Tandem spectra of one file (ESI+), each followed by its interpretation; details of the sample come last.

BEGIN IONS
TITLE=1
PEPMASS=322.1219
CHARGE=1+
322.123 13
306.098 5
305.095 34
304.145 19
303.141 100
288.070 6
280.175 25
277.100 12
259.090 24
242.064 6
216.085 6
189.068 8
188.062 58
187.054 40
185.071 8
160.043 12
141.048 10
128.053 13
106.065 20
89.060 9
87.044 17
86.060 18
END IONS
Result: Mass differences fit NH3 to 305.095, CH3NO to 277.100. Low-mass fragments fit 106.065 C7H8N+, 89.060 C4H9O2+, 87.044 C4H7O2+, 86.060 C4H8NO+. Formula: undetermined. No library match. Eluted at 1.4 min.

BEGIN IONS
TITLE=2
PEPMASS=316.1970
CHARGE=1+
263.150 4
176.100 1
175.097 15
157.086 2
151.066 1
150.063 15
149.060 100 C9H9O2+
131.070 4 C6H11O3+
106.037 2
105.034 16 C7H5O+
95.049 1
89.060 3
88.048 3
87.044 69 C4H7O2+
73.029 2
59.050 1
END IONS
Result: Ion formula probably C12H30NO8+. Another ion of the same compound would help confirm this. Eluted at 1.4 min.

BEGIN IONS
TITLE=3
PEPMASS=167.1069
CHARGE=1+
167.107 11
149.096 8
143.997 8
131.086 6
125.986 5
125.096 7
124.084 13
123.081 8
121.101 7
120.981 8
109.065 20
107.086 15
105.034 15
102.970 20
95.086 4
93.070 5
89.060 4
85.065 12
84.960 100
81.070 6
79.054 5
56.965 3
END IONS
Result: Ion C10H15O2+, likely [M+H]+ of C10H14O2; structure open. Much of the strong signal is not assigned to this ion. Eluted at 1.4 min.

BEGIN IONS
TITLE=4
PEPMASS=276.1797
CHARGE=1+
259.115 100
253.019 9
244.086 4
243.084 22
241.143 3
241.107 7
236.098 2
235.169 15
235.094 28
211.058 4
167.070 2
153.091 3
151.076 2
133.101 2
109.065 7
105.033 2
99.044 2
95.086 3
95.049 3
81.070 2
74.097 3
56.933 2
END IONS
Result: Composition C13H26NO5+; not identified further. A better scan would help confirm this. Much of the strong signal is not assigned to this ion. Eluted at 1.4 min.

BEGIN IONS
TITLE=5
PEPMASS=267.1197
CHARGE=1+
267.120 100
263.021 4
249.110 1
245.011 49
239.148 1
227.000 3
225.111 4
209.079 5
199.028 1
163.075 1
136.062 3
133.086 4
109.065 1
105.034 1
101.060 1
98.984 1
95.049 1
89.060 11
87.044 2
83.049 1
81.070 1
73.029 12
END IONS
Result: Ion formula probably C12H20NaO5+. A better scan would help confirm this. Eluted at 1.4 min.

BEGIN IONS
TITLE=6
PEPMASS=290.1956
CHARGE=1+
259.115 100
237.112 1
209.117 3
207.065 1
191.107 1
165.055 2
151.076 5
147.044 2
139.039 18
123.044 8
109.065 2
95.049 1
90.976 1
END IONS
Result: Ion formula probably C14H28NO5+. A better scan would help confirm this. Much of the strong signal is not assigned to this ion. Eluted at 1.4 min.

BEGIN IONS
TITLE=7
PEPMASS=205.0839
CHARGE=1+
205.084 100 C10H14NaO3+ (precursor)
181.951 4
171.102 4
169.086 9 C9H13O3+
163.940 7
148.045 5
147.081 8 C10H11O+
147.042 84 C7H8NaO2+
139.982 5
138.055 11
137.060 21 C8H9O2+
136.076 4
127.076 9 C7H11O2+
126.055 16
123.080 11 C8H11O+
99.080 5 C6H11O+
93.070 6 C7H9+
85.028 4 C4H5O2+
84.045 10
73.029 5 C3H5O2+
70.065 8
60.045 6
END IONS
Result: Ion formula probably C10H14NaO3+. Eluted at 1.4 min.
Structure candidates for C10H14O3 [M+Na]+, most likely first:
0.05 2,2,6-trimethyl-7,7a-dihydro-3aH-1,3-benzodioxol-4-one, CC1=CC(=O)C2OC(C)(C)OC2C1
0.04 2,2-dimethyl-4,4a,8,8a-tetrahydro-1,3-benzodioxin-5-one, CC1(C)OCC2C(=O)C=CCC2O1
0.03 2,2,3a-trimethyl-4,7a-dihydro-1,3-benzodioxol-5-one, CC1(C)OC2C=CC(=O)CC2(C)O1
0.88 not listed

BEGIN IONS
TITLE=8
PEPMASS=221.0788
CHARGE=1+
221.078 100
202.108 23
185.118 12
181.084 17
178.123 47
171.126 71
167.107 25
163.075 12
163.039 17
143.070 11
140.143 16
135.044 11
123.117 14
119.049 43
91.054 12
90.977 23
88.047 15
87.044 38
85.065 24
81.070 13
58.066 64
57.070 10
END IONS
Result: Ion C10H14NaO4+, likely [M+Na]+ of C10H14O4; structure open. Eluted at 1.4 min.

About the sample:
Sample origin: Homo sapiens
MS platform: Q Exactive
Study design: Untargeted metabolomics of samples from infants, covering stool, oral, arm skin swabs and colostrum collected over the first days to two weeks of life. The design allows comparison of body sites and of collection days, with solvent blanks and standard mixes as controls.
Extract: ethanol-water (9:1)
Time: day 7
Material: feces
Method: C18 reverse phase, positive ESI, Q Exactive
